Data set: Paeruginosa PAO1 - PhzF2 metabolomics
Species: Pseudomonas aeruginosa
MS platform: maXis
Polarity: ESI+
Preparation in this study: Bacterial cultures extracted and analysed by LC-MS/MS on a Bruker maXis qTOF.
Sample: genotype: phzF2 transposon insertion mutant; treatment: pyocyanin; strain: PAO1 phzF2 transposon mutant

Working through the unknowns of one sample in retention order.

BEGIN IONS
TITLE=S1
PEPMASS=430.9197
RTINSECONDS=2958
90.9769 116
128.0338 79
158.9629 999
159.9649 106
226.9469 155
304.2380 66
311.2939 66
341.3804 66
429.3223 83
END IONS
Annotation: Likely inorganic or metal-containing ion.

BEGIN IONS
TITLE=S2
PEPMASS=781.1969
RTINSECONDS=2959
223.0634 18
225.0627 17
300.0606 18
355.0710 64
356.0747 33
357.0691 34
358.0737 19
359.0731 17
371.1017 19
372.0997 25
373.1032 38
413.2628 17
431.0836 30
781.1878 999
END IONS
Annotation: [M+K]+ of C33H42O19; a weak lead is Troxerutin, CC1OC(OCC2OC(Oc3c(-c4ccc(OCCO)c(OCCO)c4)oc4cc(OCCO)cc(O)c4c3=O)C(O)C(O)C2O)C(O)C(O)C1O or something close to it.
Assigned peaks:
225.0627: C7H13O8+
371.1017: C22H20KO3+
781.1878: C33H42KO19+ precursor
Candidates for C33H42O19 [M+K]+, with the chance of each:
Troxerutin, CC1OC(OCC2OC(Oc3c(-c4ccc(OCCO)c(OCCO)c4)oc4cc(OCCO)cc(O)c4c3=O)C(O)C(O)C2O)C(O)C(O)C1O, p=0.38
other, p=0.62

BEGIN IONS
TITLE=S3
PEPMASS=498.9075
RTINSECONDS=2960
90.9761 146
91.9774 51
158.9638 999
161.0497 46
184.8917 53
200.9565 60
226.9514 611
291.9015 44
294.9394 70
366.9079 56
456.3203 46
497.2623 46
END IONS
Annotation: Likely inorganic or metal-containing ion.
